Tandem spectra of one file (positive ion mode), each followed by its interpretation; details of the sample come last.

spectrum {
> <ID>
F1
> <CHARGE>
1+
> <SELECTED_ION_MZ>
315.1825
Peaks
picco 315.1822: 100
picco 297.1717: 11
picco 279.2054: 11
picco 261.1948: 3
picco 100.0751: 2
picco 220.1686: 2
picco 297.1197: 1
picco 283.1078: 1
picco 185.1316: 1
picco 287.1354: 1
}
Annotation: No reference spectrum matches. Formula candidates: C16H28ClN2O2+ 0.18. Precursor loses H2O to 297.1717, HCl to 279.2054. Small ions: 100.0751 C5H10NO+. Eluted at 3.6 min.

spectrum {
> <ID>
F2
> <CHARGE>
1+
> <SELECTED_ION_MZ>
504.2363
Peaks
picco 179.0476: 100
picco 357.1826: 70 C17H29N2O4S+
picco 211.1142: 59 C12H19OS+
picco 197.1528: 55 C12H21O2+
picco 141.0903: 49 C8H13O2+
picco 254.1563: 46 C14H24NOS+
picco 233.0578: 41
picco 162.0212: 40 C5H8NO3S+
picco 301.1192: 22 C13H21N2O4S+
picco 429.2023: 15 C20H33N2O6S+ (loss of C2H5NO2)
}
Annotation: Likely formula C22H37N3O8S ([M+H]+, ion C22H38N3O8S+). Class: Carboxylic acids and derivatives. Eluted at 5.2 min.

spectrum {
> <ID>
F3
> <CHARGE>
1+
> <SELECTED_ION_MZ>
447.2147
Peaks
picco 197.1527: 100 C12H21O2+
picco 141.0903: 70 C8H13O2+
picco 122.0264: 68 C3H8NO2S+
picco 300.1620: 52
picco 211.1140: 39 C12H19OS+
picco 251.0683: 38 C8H15N2O5S+
picco 244.0996: 17 C11H18NO3S+
picco 429.1928: 15
picco 234.0432: 11
picco 123.0798: 10 C8H11O+
}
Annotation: Ion formula probably C20H35N2O7S+. Class: Carboxylic acids and derivatives. Eluted at 5.3 min.

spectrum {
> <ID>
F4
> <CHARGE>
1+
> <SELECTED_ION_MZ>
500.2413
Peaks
picco 137.0953: 100 C9H13O+
picco 193.1578: 28 C13H21O+
picco 500.2348: 17 C23H38N3O7S+ precursor
picco 179.0477: 15
picco 123.0797: 14 C8H11O+
picco 425.2097: 10
picco 165.1631: 8 C12H21+
picco 133.0847: 7 C6H13O3+
picco 195.0823: 7 C11H15OS+
picco 162.0212: 7 C5H8NO3S+
}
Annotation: Likely formula C23H37N3O7S ([M+H]+, ion C23H38N3O7S+). Class: Carboxylic acids and derivatives. Eluted at 5.9 min.

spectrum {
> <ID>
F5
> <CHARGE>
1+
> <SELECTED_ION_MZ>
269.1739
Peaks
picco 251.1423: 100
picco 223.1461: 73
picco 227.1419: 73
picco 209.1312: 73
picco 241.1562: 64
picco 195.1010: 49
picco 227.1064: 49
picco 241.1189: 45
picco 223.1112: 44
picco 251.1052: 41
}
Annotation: The ion is C15H25O4+. This scan alone may not settle the call. Eluted at 7.5 min.

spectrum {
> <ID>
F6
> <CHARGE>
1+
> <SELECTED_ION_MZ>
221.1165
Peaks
picco 221.1152: 100 C13H17O3+ precursor
picco 161.1316: 38
picco 175.1109: 18 C12H15O+ (loss of CH2O2)
picco 165.0537: 12 C9H9O3+ (loss of C4H8)
picco 215.0480: 11
picco 161.0952: 10 C11H13O+ (loss of C2H4O2)
picco 203.1054: 8 C13H15O2+ (loss of H2O)
picco 85.0277: 8 C4H5O2+
picco 133.1003: 8 C10H13+ (loss of C3H4O3)
picco 193.1210: 7 C12H17O2+ (loss of CO)
}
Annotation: Likely formula C13H16O3 ([M+H]+, ion C13H17O3+). Eluted at 8.5 min.

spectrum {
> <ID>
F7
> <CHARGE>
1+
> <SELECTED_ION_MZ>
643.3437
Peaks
picco 447.1960: 100 C22H32NaO8+
picco 643.3369: 39 C34H52NaO10+ precursor
picco 587.2791: 26 C30H44NaO10+ (loss of C4H8)
picco 541.2732: 17 C29H42NaO8+
picco 333.1651: 8 C17H26NaO5+
picco 433.2192: 6 C24H33O7+
picco 317.1693: 6
picco 335.1826: 5 C19H27O5+
picco 517.2677: 3
picco 511.2946: 3
}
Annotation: Likely formula C34H52O10 ([M+Na]+, ion C34H52NaO10+). Eluted at 9.7 min.

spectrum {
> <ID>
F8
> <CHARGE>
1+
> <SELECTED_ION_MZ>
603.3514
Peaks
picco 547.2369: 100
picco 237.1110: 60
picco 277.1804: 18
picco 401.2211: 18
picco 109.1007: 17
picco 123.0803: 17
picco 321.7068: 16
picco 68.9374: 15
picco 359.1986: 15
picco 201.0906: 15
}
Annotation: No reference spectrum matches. Formula: undetermined. Small ions: 109.1007 C8H13+. Eluted at 9.8 min.

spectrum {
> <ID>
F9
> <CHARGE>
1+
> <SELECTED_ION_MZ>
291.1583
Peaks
picco 291.1570: 100 C17H23O4+ precursor
picco 249.1836: 15
picco 273.1852: 5
picco 231.1359: 3 C15H19O2+ (loss of C2H4O2)
picco 255.1737: 3
picco 273.2184: 3
picco 245.1518: 3 C16H21O2+ (loss of CH2O2)
picco 271.0157: 3
picco 207.1358: 2 C13H19O2+ (loss of C4H4O2)
picco 235.1313: 2 C14H19O3+ (loss of C3H4O)
}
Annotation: Ion formula probably C17H23O4+. Eluted at 9.8 min.

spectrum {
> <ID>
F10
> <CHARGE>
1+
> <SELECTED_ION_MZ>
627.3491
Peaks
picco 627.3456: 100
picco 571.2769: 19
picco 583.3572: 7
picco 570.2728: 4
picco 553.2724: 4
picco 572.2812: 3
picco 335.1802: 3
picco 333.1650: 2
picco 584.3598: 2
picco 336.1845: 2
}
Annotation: Ion formula probably C34H52NaO9+. Eluted at 9.8 min.

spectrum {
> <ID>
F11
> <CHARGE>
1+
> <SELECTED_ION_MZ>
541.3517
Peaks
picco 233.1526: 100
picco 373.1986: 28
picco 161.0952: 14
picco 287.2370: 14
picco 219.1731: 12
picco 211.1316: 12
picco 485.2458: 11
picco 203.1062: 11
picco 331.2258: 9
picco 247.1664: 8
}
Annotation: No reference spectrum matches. Formula: undetermined. Eluted at 10.0 min.

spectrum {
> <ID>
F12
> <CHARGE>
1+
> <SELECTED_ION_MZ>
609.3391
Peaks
picco 553.2742: 100 C30H42NaO8+ (loss of C4H8)
picco 333.1656: 30 C17H26NaO5+
picco 554.2775: 27
picco 334.1694: 4
picco 497.2137: 3
}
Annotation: Ion formula probably C34H50NaO8+. Eluted at 10.1 min.

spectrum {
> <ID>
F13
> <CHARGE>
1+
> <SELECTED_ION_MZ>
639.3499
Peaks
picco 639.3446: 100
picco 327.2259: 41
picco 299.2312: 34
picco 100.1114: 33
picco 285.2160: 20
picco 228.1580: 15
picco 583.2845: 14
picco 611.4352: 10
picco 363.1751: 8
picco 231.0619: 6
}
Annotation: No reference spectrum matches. Formula: undetermined. Precursor loses C4H8 to 583.2845. Small ions: 100.1114 C6H14N+. Eluted at 10.3 min.

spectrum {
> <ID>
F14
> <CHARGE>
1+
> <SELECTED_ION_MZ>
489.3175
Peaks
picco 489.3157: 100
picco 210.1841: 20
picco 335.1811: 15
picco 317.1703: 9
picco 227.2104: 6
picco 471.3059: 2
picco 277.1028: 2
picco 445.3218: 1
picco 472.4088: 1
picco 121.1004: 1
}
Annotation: The ion is C24H50KO7+. Another ion of the same compound would help confirm this. Eluted at 10.5 min.

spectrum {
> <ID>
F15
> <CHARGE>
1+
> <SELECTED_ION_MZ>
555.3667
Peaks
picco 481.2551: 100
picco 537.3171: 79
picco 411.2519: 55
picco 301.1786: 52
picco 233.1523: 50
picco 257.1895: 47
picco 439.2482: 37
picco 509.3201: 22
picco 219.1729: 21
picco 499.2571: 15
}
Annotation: Ion formula probably C34H51O6+. Eluted at 10.5 min.

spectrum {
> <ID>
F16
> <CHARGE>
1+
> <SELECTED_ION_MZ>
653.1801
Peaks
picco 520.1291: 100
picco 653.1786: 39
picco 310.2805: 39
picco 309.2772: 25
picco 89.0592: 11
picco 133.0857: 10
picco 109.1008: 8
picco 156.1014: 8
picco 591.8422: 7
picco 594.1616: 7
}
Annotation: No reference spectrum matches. Formula: undetermined. Small ions: 109.1008 C8H13+, 89.0592 C4H9O2+. Eluted at 10.8 min.

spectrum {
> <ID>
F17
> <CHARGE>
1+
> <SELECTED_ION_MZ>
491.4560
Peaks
picco 210.1841: 100 C13H24NO+
picco 227.2110: 32 C13H27N2O+
picco 211.1873: 13
picco 109.1001: 8 C8H13+
picco 474.4204: 6
picco 476.1025: 6
picco 212.1913: 5
picco 228.2142: 4
picco 95.0848: 4 C7H11+
picco 81.0695: 4
}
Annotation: Likely formula C31H58N2O2 ([M+H]+, ion C31H59N2O2+). Eluted at 10.9 min.

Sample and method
Source given for the study: environmental samples
Instrument: LTQ Orbitrap Elite
Material: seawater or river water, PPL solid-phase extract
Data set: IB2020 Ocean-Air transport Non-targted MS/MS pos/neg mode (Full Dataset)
